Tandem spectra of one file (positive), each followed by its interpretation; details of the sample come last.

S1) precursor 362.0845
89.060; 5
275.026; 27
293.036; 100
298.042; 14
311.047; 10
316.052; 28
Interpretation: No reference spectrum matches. Formula candidates: C10H21NO11P+ (score 0.38, explains 63%). Small ions: 89.060 C4H9O2+. Observed at 166 s.

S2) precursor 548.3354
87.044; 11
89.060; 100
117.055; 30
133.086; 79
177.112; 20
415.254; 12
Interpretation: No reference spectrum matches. Formula candidates: C26H50N3O7S+ (score 0.32, explains 95%); C29H46N3O7+ (score 0.15, explains 88%). Small ions: 117.055 C5H9O3+, 89.060 C4H9O2+, 87.044 C4H7O2+. Observed at 167 s.

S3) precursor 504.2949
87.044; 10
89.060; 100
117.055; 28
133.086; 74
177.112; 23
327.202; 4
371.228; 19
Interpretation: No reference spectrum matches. No formula scored well. Small ions: 117.055 C5H9O3+, 89.060 C4H9O2+, 87.044 C4H7O2+. Observed at 164 s.

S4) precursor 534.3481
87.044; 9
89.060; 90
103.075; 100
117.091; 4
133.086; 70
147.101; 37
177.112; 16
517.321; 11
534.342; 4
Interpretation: Likely COCCOCCOCCOCCOCCOCCOCCOCCOCCOCCOCCO (C23H48O12, [M+NH4]+). Likely class: Organooxygen compounds. Estimated probability 0.77. Observed at 164 s.
Chance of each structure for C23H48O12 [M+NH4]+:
- COCCOCCOCCOCCOCCOCCOCCOCCOCCOCCOCCO: 0.77
- something else: 0.23
Peak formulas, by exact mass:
- 517.321 C23H49O12+
- 147.101 C7H15O3+ from *CCOCCOCCOC
- 117.091 C6H13O2+
- 103.075 C5H11O2+ from *CCOCCOC
- 89.060 C4H9O2+
- 87.044 C4H7O2+

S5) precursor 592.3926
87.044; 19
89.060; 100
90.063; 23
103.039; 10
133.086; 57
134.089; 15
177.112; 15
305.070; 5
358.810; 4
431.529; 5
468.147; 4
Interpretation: C26H58NO13+; most likely C26H54O13 as [M+NH4]+. No structure assigned. Likely class: Organooxygen compounds. Estimated probability 0.74. Observed at 159 s.
Chance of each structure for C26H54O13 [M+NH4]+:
- CCOCCOCCOCCOCCOCCOCCOCCOCCOCCOCCOCCOCCO: 0.30
- OCCOCCOCCOCCOCCOCCCCOCCOCCOCCOCCOCCOCCO: 0.05
- something else: 0.65
Peak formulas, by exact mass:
- 305.070 C8H17O12+
- 103.039 C4H7O3+
- 89.060 C4H9O2+
- 87.044 C4H7O2+

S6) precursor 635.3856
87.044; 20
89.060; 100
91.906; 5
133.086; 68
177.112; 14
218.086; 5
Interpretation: Likely HO-PEG14-OH, OCCOCCOCCOCCOCCOCCOCCOCCOCCOCCOCCOCCOCCOCCO (C28H58O15, [M+H]+). Likely class: Organooxygen compounds. Estimated probability 0.82. Observed at 163 s.
Chance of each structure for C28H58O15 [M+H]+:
- HO-PEG14-OH, OCCOCCOCCOCCOCCOCCOCCOCCOCCOCCOCCOCCOCCOCCO: 0.82
- something else: 0.18
Peak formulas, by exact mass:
- 89.060 C4H9O2+ from *CCOCCO
- 87.044 C4H7O2+

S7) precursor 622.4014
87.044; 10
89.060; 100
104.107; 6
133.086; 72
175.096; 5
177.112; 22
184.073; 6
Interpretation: C27H60NO14+; most likely C27H56O14 as [M+NH4]+. No structure assigned. Likely class: Organooxygen compounds. Estimated probability 0.84. Observed at 167 s.
Chance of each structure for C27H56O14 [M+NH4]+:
- COCCOCCOCCOCCOCCOCCOCCOCCOCCOCCOCCOCCOCCO: 0.24
- OCCOCCOCCOCCOCCOCCOCCCOCCOCCOCCOCCOCCOCCO (in silico): 0.04
- CC(COCCOCCOCCOCCOCCOCCO)OCCOCCOCCOCCOCCOCCO (in silico): 0.03
- CC(O)COCCOCCOCCOCCOCCOCCOCCOCCOCCOCCOCCOCCO (in silico): 0.03
- something else: 0.66
Peak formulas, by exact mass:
- 175.096 C8H15O4+
- 89.060 C4H9O2+
- 87.044 C4H7O2+

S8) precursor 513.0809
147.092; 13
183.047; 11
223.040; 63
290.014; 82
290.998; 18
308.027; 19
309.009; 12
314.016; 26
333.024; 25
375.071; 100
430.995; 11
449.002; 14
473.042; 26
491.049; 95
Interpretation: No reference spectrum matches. No formula scored well. Small ions: 147.092 C9H11N2+. Observed at 163 s.

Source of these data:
Species: Tunicata
Instrument: Q Exactive
Study design: Didemnid tunicates were collected around Algoa Bay, extracted for untargeted LC-MS/MS. The data were used for feature-based molecular networking and GNPS ion identity networking to explore natural products across tunicate species and sites.
Preparation in this study: Frozen tunicate tissue extracted with dichloromethane-methanol (2:1); reverse phase C18 LC, ESI positive, Q Exactive.
Strain: Didemnum sp - Orange
Method: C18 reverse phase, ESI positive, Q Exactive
Material: tunicate tissue
Extract: dichloromethane-methanol (2:1)
Study: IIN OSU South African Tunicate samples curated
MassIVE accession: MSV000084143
